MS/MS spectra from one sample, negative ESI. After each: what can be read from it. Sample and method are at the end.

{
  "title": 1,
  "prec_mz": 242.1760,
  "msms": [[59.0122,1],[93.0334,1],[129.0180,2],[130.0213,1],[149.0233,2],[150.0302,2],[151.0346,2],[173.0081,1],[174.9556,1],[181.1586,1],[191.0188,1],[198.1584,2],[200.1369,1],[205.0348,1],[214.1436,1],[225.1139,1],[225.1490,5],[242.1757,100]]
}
Tentative composition C13H24NO3-. A better scan would help confirm this. Observed at 62 s. Energy setting: 21.5.

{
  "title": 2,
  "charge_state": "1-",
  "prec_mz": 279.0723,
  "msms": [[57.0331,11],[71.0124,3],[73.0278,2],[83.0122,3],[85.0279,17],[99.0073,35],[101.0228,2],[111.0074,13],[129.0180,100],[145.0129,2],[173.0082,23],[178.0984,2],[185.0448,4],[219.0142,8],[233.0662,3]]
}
Ion formula C10H15O9-; adduct and structure open. Observed at 61 s. Energy setting: 21.5.

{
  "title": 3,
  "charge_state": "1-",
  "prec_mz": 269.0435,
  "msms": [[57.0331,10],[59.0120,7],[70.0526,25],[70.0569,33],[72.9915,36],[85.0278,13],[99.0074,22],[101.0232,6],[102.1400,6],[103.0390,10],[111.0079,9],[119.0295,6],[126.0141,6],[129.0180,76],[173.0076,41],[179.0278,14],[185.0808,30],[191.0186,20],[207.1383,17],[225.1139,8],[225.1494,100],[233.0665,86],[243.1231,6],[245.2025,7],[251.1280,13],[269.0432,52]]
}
Tentative composition C9H14ClO7-. Observed at 61 s. Energy setting: 21.5.

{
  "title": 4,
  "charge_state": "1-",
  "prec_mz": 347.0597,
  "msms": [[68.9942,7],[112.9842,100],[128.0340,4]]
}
Tentative composition C11H14F3O9-. Another ion of the same compound would help confirm this. Observed at 61 s. Energy setting: 21.5.

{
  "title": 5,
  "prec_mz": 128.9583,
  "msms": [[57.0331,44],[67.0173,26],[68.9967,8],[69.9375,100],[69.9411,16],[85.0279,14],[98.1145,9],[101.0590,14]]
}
Reads as inorganic or metal-containing ion. A better scan would help confirm this. Observed at 61 s. Energy setting: 21.5.

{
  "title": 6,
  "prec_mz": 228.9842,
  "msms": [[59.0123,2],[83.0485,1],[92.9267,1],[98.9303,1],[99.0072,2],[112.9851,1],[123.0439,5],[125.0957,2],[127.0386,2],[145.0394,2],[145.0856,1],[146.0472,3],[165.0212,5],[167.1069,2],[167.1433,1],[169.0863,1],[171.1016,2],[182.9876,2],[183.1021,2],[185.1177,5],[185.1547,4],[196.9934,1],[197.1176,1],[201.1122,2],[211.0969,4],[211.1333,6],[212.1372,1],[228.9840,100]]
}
Reads as inorganic or metal-containing ion. A better scan would help confirm this. The spectrum may be mixed. Observed at 61 s. Energy setting: 21.5.

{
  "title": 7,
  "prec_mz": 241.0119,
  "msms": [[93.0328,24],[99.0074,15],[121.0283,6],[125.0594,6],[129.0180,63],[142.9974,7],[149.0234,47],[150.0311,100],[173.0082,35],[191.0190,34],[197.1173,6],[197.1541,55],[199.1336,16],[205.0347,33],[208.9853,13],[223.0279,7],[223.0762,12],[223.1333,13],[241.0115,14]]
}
Tentative composition C7H10ClO7-. Another ion of the same compound would help confirm this. The spectrum may be mixed. Observed at 61 s. Energy setting: 21.5.

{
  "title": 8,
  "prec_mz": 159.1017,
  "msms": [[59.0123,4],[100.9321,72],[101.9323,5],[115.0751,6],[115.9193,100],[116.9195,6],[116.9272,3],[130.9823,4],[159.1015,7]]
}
Reads as inorganic or metal-containing ion. The spectrum may be mixed. Observed at 62 s. Energy setting: 21.5.

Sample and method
Organism or sample type: Solanum lycopersicum
Mass spectrometer: Thermo Q Exactive Plus Orbitrap
Sample metadata: treatment: hypoxia (48 h waterlogging); strain: Moneymaker; material: roots; extract: isopropanol/chloroform/methanol lipid extraction; method: C30 reversed phase, negative mode; chromatography: Reversed phase; Thermo Accucore C30 (150 x 2.1mm,2.6um)
Study: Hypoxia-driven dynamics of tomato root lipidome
